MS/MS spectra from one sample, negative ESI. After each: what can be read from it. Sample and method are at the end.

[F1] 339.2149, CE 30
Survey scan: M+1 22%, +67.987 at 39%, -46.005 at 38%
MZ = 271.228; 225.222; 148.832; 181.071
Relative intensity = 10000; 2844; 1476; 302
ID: Tentative composition C17H32NaO5-. This ion alone may not settle the call. It comes off at 4.9 min.

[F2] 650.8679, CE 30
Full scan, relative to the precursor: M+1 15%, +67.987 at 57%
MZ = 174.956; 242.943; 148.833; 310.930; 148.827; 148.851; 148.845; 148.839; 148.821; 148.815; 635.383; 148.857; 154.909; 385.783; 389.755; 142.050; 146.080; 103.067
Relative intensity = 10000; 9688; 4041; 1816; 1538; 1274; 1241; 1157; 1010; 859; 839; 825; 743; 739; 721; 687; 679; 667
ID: Likely inorganic or metal-containing ion. It comes off at 4.2 min.

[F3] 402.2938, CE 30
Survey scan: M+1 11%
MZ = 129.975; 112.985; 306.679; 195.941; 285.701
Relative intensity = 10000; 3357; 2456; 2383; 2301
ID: Tentative composition C22H41O6-. What was isolated is the M+1 isotope of that ion. It comes off at 6.0 min.

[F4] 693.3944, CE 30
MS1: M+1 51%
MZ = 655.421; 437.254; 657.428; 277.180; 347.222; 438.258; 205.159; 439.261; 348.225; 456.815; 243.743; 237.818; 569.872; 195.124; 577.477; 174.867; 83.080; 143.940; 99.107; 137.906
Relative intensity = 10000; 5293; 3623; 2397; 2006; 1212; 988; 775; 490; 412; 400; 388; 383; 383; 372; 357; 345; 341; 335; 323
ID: Tentative composition C39H60ClO8-. What was isolated is the M+2 isotope of that ion. It comes off at 5.0 min.

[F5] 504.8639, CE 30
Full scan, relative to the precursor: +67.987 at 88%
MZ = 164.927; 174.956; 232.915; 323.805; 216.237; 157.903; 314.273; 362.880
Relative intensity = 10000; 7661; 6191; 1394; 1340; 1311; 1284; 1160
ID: Likely inorganic or metal-containing ion. A better scan would help confirm this. It comes off at 4.7 min.

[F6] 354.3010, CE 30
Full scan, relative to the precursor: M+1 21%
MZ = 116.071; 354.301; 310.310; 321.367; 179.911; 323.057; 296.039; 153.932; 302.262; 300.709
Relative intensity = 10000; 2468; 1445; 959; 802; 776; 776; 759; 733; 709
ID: Mass differences fit CO2 to 310.310. Tentative composition C21H40NO3-. It comes off at 6.0 min.
Structure candidates for C21H41NO3 [M-H]-, most likely first: N-Palmitoyl valine, CCCCCCCCCCCCCCCC(=O)NC(C(=O)O)C(C)C (37%); 2-(hexadecanoylamino)pentanoic acid, CCCCCCCCCCCCCCCC(=O)NC(CCC)C(=O)O (8%); something else (55%)

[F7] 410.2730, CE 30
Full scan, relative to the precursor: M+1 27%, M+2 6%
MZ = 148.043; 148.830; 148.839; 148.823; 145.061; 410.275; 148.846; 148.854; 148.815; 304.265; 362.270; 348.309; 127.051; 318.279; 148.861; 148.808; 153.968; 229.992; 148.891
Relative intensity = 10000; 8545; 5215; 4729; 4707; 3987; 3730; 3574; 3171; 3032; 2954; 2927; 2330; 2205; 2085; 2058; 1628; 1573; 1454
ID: Mass differences fit CH4S to 362.270. Tentative composition C23H40NO3S-. A better scan would help confirm this. Some main peaks are unassigned, so the spectrum may be mixed. It comes off at 4.5 min.

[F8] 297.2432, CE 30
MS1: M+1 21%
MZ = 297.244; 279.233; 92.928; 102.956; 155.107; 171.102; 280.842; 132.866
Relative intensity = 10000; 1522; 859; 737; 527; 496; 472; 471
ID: Mass differences fit H2O to 279.233. Main product ions: 279.233 C18H31O2-, 171.102 C9H15O3-, 155.107 C9H15O2-. Tentative composition C18H33O3-. It comes off at 4.4 min.

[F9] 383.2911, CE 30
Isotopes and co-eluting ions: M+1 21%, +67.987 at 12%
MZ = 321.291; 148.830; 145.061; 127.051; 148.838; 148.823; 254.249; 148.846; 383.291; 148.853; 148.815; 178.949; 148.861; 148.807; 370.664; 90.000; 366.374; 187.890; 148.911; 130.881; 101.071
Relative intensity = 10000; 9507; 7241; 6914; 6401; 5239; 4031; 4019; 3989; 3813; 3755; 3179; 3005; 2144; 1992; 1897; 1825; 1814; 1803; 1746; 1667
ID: Mass differences fit C5H7NO3 to 254.249. Likely Gln-C16:0, CCCCCCCCCCCCCCCC(=O)NC(CCC(N)=O)C(=O)O or a close isomer (C21H40N2O4, [M-H]-). Some main peaks are unassigned, so the spectrum may be mixed. It comes off at 4.3 min.

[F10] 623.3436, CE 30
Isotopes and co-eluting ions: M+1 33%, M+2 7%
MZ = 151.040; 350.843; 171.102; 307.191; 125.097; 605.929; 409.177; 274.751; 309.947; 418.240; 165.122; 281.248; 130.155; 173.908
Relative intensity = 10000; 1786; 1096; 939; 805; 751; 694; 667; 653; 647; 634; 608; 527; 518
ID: Tentative composition C33H51O11-. A better scan would help confirm this. It comes off at 5.9 min.

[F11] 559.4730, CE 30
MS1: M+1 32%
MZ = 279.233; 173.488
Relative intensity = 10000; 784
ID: Ion formula C36H63O4-; adduct and structure open. This ion alone may not settle the call. It comes off at 5.9 min.

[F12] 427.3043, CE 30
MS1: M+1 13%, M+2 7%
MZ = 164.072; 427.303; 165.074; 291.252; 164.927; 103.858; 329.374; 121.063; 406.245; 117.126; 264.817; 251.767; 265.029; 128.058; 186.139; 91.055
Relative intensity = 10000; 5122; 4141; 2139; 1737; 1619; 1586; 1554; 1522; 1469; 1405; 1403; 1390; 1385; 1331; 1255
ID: Ion formula C27H40NO3-; adduct and structure open. What was isolated is the M+1 isotope of that ion. It comes off at 5.4 min.

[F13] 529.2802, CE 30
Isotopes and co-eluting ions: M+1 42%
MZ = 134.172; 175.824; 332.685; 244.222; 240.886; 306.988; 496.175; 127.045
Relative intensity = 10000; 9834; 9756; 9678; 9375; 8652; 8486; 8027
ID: Tentative composition C30H41O8-. A better scan would help confirm this. Some main peaks are unassigned, so the spectrum may be mixed. It comes off at 4.4 min.

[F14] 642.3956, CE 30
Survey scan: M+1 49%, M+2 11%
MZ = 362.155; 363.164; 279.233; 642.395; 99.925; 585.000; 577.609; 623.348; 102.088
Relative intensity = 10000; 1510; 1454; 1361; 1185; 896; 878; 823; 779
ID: Ranked ion formulas (unconfirmed): C44H52NO3- 0.59. The first would be C44H53NO3 as [M-H]-. Assuming C44H52NO3-: fragments: 362.155 C26H20NO-, 279.233 C18H31O2-. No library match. It comes off at 6.0 min.

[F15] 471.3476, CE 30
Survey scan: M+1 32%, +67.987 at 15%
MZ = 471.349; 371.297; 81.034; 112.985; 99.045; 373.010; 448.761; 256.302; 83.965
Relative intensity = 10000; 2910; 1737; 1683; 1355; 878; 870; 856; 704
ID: Ion C30H47O4-, likely [M-H]- of C30H48O4; structure open. A better scan would help confirm this. It comes off at 4.4 min.

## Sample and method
Source: Helicoverpa armigera
Acquired on: Thermo Fusion Tribrid Orbitrap
Run details: material: whole larvae; method: negative mode; time: early response (0.5-6 h); treatment: artificial diet with rCanPI-7 protease inhibitor; medium: artificial diet; sample source: Early
Title: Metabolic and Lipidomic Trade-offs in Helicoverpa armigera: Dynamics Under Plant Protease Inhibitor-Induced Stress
